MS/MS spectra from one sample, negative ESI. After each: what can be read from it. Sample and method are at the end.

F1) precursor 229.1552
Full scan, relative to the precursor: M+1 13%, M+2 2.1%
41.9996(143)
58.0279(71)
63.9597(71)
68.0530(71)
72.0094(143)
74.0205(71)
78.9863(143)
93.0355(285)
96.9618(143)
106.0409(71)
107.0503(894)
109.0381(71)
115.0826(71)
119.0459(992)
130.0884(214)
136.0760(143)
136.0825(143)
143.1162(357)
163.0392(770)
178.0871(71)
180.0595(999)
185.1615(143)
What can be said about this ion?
Fragments with one fitting formula: 72.0094 C2H2NO2-. RT = 3.8 min

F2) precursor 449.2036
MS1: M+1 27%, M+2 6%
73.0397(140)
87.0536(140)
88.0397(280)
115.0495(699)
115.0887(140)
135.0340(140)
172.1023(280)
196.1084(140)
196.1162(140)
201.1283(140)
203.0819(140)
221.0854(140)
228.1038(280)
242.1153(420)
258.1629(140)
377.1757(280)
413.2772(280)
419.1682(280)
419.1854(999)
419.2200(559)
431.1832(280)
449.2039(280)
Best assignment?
Fragments with one fitting formula: 88.0397 C3H6NO2-, 73.0397 C2H5N2O-. RT = 3.8 min

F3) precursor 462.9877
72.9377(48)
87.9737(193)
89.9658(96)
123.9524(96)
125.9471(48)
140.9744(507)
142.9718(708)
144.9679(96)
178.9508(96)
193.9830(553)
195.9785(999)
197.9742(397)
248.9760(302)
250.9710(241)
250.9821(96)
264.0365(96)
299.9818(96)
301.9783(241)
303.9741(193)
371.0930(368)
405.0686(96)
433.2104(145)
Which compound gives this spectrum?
Likely inorganic or metal-containing ion. The spectrum may be mixed. RT = 3.7 min

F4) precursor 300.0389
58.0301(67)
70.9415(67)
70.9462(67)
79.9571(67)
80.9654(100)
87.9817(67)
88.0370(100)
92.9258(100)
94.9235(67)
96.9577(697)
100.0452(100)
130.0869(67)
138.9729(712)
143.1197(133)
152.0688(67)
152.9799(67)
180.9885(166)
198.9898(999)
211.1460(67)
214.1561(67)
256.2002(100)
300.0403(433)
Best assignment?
C8H14NO9S-; most likely C8H15NO9S as [M-H]-. No structure assigned. The spectrum may be mixed. RT = 3.8 min

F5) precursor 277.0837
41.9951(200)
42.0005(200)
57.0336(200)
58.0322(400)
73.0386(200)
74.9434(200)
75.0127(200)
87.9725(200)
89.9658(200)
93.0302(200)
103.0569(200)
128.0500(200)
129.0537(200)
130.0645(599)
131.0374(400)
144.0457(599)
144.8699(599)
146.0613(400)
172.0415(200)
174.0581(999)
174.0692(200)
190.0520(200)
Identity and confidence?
The ion is C13H13N2O5-. A better scan would help confirm this. Some main peaks are unassigned, so the spectrum may be mixed. RT = 3.8 min

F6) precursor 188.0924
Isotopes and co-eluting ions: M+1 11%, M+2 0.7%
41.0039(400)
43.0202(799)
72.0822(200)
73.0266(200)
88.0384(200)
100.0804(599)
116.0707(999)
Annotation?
Tentative composition C8H14NO4-. A better scan would help confirm this. RT = 3.7 min

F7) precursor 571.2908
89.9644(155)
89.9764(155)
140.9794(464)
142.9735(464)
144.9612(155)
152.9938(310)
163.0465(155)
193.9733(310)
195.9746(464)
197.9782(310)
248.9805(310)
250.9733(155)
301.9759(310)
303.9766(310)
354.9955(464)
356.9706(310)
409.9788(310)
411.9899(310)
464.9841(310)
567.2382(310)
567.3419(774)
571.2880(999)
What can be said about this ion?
Tentative composition C28H45NO9P-. The selected precursor is its M+1 isotope peak. The spectrum may be mixed. RT = 3.8 min

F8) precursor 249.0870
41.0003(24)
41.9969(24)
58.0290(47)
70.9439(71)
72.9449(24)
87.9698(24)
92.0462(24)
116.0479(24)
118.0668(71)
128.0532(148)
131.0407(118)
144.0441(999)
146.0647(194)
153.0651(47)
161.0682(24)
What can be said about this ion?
Candidate ion formulas, none certain: C12H13N2O4- 0.53. If right, neutral C12H14N2O4, [M-H]-. Assuming C12H13N2O4-: fragments: 144.0441 C9H6NO-, 118.0668 C8H8N-, 58.0290 C2H4NO-. RT = 3.7 min

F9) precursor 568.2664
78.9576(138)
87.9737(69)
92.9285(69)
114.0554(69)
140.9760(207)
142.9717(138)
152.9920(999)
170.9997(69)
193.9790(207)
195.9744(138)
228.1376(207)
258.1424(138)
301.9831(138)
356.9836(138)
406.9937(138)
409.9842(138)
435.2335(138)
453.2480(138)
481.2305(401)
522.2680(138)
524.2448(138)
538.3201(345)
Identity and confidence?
The ion is C28H43NO9P-. The spectrum may be mixed. RT = 3.8 min

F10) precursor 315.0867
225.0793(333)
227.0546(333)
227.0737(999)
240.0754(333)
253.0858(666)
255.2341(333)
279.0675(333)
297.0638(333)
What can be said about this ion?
Tentative composition C17H15O6-. Some main peaks are unassigned, so the spectrum may be mixed. RT = 3.7 min

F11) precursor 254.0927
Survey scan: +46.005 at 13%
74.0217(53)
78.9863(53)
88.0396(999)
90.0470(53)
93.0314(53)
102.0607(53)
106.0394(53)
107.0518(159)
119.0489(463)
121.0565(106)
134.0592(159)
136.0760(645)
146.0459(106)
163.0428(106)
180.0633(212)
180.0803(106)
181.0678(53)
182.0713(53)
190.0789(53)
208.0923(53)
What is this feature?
Candidate ion formulas, none certain: C14H12N3O2- 0.69. If right, neutral C14H13N3O2, [M-H]-. Assuming C14H12N3O2-: fragments: 182.0713 C11H8N3-, 180.0803 C13H10N-, 88.0396 C3H6NO2-. RT = 3.8 min

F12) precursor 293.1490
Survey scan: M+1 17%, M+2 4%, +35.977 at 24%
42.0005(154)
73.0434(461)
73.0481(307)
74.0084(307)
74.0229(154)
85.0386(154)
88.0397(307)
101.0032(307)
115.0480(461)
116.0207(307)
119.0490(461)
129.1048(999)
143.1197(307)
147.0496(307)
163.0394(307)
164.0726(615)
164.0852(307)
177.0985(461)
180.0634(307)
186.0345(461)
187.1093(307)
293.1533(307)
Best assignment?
Tentative composition C15H21N2O4-. RT = 3.8 min

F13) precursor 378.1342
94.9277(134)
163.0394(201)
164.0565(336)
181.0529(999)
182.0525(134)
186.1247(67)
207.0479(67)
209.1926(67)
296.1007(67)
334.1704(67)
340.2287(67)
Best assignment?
Tentative composition C22H20NO5-. RT = 3.7 min.
Peak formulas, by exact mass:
- 181.0529 = C12H7NO-•
- 164.0565 = C5H10NO5-
- 163.0394 = C9H7O3-

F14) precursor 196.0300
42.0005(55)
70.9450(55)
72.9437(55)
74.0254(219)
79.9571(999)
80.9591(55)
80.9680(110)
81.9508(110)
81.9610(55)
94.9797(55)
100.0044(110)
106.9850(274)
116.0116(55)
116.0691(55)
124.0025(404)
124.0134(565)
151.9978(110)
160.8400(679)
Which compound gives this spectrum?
Fragments with one fitting formula: 74.0254 C2H4NO2-. The spectrum may be mixed. RT = 3.8 min

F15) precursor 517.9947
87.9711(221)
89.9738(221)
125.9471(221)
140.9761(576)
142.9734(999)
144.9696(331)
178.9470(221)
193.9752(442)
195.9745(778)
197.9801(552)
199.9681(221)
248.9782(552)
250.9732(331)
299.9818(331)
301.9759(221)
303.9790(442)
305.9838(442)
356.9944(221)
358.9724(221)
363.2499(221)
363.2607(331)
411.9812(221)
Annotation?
Likely inorganic or metal-containing ion. The spectrum may be mixed. RT = 3.7 min

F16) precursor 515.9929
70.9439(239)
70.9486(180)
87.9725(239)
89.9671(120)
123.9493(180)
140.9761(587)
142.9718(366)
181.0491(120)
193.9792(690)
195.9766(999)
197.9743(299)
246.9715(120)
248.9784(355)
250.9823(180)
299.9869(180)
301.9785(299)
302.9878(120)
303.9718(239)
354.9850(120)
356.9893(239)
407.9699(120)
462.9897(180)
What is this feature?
Likely inorganic or metal-containing ion. RT = 3.7 min

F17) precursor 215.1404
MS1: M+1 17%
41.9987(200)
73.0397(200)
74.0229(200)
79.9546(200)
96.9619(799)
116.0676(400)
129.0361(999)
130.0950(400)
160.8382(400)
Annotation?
Tentative composition C10H19N2O3-. A better scan would help confirm this. Some main peaks are unassigned, so the spectrum may be mixed. RT = 3.8 min

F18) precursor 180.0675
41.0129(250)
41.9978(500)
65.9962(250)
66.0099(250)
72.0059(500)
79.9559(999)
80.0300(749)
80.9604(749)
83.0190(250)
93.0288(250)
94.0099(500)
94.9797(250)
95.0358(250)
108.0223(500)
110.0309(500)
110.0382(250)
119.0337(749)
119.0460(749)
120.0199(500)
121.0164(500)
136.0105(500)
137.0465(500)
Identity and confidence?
Tentative composition C9H10NO3-. May be an in-source fragment. Some main peaks are unassigned, so the spectrum may be mixed. RT = 3.8 min

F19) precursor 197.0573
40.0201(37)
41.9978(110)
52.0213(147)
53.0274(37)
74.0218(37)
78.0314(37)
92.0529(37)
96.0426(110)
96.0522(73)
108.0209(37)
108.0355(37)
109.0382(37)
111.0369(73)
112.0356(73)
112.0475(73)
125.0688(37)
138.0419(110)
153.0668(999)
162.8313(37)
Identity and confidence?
C8H9N2O4-; most likely C8H10N2O4 as [M-H]-. No structure assigned. A better scan would help confirm this. RT = 3.8 min.
Peak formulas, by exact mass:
- 153.0668 = C7H9N2O2- (loss of CO2)
- 41.9978 = CNO- (loss of C7H9NO3)

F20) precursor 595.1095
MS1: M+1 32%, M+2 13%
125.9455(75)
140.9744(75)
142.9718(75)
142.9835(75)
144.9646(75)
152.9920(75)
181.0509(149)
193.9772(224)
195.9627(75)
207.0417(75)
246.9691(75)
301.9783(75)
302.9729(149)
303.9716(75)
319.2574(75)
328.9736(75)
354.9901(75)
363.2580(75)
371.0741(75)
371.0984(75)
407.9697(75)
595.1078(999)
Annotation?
Tentative composition C29H23O14-. This ion alone may not settle the call. RT = 3.7 min

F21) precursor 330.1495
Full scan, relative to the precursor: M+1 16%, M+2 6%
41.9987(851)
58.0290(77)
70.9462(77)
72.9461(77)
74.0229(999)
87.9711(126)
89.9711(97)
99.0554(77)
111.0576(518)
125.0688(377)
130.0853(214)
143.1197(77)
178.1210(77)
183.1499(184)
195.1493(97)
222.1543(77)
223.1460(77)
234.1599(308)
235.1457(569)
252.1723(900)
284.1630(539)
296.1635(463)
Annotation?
C14H24N3O4S-; most likely C14H25N3O4S as [M-H]-. No structure assigned. RT = 3.8 min.
Peak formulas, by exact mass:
- 284.1630 = C13H22N3O4- (loss of CH2S)
- 252.1723 = C13H22N3O2- (loss of CH2O2S)
- 235.1457 = C13H19N2O2- (loss of CH5NO2S)
- 234.1599 = C13H20N3O- (loss of CH4O3S)
- 223.1460 = C12H19N2O2- (loss of C2H5NO2S)
- 195.1493 = C11H19N2O- (loss of C3H5NO3S)
- 183.1499 = C10H19N2O- (loss of C4H5NO3S)
- 143.1197 = C7H15N2O- (loss of C7H9NO3S)
- 99.0554 = C4H7N2O-
- 58.0290 = C2H4NO-
- 41.9987 = CNO-

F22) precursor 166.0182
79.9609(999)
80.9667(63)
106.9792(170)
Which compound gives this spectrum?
Likely inorganic or metal-containing ion. RT = 3.8 min

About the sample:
Species: Homo sapiens
MS platform: ABI Sciex 6600 TripleTOF
Study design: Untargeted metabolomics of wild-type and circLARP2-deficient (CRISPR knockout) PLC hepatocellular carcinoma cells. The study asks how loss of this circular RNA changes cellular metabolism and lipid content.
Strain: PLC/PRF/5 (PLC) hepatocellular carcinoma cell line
Genotype: circLARP2 knockout
Material: Cultured cells
This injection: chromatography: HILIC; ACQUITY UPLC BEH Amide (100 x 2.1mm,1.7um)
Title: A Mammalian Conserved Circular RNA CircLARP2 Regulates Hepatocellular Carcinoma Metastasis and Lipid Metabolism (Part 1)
